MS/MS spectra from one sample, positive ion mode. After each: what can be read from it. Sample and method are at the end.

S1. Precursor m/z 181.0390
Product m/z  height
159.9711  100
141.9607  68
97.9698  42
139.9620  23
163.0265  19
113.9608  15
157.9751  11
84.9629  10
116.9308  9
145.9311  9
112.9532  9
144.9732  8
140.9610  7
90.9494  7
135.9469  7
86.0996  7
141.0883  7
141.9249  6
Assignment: Reads as inorganic or metal-containing ion. Confidence 0.80. RT = 0.7 min

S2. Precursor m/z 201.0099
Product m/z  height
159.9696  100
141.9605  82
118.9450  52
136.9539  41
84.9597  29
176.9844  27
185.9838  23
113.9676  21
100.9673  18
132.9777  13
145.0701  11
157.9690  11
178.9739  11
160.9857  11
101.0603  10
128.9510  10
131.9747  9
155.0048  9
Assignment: Reads as inorganic or metal-containing ion. Confidence 0.65. RT = 0.8 min

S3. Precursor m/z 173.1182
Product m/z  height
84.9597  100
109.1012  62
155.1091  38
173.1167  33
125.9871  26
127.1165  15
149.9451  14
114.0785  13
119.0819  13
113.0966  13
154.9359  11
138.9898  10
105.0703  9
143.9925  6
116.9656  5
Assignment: Best ion formula, uncertain: C9H17O3+. A better scan would help confirm this. RT = 0.9 min

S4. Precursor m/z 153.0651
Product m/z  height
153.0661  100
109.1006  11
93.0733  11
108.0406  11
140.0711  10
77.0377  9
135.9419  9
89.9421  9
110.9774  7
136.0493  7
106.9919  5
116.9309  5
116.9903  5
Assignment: Best ion formula, uncertain: C7H9N2O2+. A better scan would help confirm this. RT = 0.9 min

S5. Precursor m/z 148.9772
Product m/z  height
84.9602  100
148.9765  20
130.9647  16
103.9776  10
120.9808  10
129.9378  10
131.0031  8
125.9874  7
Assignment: Reads as inorganic or metal-containing ion. Confidence 0.80. RT = 0.9 min

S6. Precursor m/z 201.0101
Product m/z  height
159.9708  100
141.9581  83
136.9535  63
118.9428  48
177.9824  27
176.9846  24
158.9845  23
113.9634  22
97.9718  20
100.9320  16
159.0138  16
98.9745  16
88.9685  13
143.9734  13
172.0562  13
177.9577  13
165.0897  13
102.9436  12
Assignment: Reads as inorganic or metal-containing ion. Confidence 0.65. RT = 0.9 min

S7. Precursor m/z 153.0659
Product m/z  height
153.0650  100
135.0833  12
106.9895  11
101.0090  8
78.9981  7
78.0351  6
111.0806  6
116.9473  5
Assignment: Ion C7H9N2O2+, likely [M+H]+ of C7H8N2O2; structure open. RT = 0.9 min

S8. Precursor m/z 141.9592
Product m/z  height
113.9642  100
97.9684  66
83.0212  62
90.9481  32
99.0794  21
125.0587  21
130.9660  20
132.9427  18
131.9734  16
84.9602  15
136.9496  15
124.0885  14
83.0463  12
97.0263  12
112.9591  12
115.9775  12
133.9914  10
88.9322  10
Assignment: Losses from the precursor: CO to 113.9642, CO2 to 97.9684. No formula scored well. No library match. RT = 0.9 min

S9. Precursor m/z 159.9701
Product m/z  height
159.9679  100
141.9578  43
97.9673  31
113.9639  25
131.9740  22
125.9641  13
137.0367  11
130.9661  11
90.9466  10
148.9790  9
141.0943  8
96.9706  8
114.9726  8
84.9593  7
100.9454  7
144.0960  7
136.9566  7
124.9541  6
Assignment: Reads as inorganic or metal-containing ion. Confidence 0.80. RT = 1.0 min

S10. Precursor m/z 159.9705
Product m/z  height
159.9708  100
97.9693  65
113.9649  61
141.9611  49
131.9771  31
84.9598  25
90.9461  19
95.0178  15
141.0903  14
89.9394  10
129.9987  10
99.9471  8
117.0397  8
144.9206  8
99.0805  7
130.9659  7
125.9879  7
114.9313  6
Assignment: Reads as inorganic or metal-containing ion. Confidence 0.80. RT = 1.0 min

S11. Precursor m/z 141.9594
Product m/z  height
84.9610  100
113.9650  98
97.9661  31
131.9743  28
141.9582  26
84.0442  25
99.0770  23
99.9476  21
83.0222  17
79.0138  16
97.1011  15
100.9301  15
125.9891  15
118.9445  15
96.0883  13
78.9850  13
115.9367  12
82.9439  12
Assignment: Reads as inorganic or metal-containing ion. Confidence 0.80. RT = 1.0 min

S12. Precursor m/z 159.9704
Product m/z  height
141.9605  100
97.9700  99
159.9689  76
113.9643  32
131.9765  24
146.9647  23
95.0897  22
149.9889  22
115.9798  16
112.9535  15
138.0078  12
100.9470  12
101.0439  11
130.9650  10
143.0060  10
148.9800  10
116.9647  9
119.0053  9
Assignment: Reads as inorganic or metal-containing ion. Confidence 0.80. RT = 1.0 min

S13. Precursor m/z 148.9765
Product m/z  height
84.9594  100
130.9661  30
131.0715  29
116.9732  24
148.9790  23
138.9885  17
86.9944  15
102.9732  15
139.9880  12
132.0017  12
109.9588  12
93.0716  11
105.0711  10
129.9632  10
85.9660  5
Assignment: Probably not a sample metabolite as such: iron adduct ion, FeC2H7NO3+. A better scan would help confirm this. Confidence 0.94. RT = 1.0 min

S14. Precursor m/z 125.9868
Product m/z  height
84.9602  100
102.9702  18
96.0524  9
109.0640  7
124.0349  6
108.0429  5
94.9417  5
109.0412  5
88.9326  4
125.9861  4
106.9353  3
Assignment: Probably not a sample metabolite as such: calcium adduct ion, CaC3H4NO2+. Confidence 0.65. RT = 1.0 min

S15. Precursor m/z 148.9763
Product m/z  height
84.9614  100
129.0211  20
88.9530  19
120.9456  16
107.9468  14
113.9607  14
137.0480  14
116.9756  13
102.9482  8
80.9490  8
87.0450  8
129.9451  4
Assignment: Reads as inorganic or metal-containing ion. Confidence 0.65. RT = 1.1 min

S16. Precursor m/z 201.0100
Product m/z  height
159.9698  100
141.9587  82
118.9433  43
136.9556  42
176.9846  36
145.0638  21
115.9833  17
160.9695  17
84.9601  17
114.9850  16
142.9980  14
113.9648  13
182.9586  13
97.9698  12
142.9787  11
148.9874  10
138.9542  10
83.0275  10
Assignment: Reads as inorganic or metal-containing ion. Confidence 0.65. RT = 1.1 min

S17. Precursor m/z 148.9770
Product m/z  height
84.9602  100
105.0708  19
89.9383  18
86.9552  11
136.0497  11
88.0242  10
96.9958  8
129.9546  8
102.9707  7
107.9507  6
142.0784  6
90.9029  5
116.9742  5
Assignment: Reads as inorganic or metal-containing ion. Confidence 0.65. RT = 1.1 min

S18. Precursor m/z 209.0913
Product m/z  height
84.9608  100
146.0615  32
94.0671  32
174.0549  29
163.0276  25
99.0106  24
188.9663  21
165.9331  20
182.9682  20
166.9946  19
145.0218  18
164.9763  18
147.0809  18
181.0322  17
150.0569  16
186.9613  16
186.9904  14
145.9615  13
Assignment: The ion is C10H13N2O3+. A better scan would help confirm this. Much of the strong signal is not assigned to this ion. RT = 1.1 min

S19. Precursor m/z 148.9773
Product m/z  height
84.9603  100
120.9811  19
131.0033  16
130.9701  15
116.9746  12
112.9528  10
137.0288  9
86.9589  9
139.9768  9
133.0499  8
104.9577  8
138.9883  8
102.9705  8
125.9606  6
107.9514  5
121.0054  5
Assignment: Probably not a sample metabolite as such: iron adduct ion, FeC2H7NO3+. Confidence 0.95. RT = 1.1 min

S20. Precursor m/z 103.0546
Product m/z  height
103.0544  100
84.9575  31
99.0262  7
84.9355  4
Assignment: The ion is C8H7+. May be an in-source fragment. RT = 1.2 min

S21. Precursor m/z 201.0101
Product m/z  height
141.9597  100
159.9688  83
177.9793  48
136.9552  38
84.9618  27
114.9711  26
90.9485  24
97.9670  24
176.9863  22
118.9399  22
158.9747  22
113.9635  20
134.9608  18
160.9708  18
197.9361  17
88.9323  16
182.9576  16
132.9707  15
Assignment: Reads as inorganic or metal-containing ion. Confidence 0.65. RT = 1.2 min

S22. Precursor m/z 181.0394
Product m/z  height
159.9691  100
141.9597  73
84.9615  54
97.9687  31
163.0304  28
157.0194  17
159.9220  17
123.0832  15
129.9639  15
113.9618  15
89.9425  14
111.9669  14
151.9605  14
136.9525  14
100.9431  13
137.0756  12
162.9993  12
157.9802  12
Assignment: Reads as inorganic or metal-containing ion. Confidence 0.65. RT = 1.3 min

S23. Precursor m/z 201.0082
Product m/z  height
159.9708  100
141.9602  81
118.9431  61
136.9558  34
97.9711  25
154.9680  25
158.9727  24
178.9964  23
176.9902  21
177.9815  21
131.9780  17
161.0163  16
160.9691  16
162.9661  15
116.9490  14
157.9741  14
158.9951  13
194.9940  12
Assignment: Reads as inorganic or metal-containing ion. Confidence 0.65. RT = 1.3 min

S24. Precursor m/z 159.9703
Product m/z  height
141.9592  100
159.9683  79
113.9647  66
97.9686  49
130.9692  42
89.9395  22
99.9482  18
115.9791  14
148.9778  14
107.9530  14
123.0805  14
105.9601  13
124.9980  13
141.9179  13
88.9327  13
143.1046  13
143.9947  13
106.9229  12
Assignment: Losses from the precursor: H2O to 141.9592, CH2O2 to 113.9647, C2H4O2 to 99.9482. No formula scored well. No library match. RT = 1.5 min

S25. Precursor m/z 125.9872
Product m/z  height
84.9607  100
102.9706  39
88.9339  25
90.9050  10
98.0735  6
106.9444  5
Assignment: Reads as inorganic or metal-containing ion. A better scan would help confirm this. Confidence 0.75. RT = 1.5 min

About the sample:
Organism: Homo sapiens
MS platform: maXis 4G
Preparation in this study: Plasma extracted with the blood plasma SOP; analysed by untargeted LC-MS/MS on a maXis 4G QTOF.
Material: blood plasma
Clinical group: healthy
Project: Nobel twin study blood plasma
Repository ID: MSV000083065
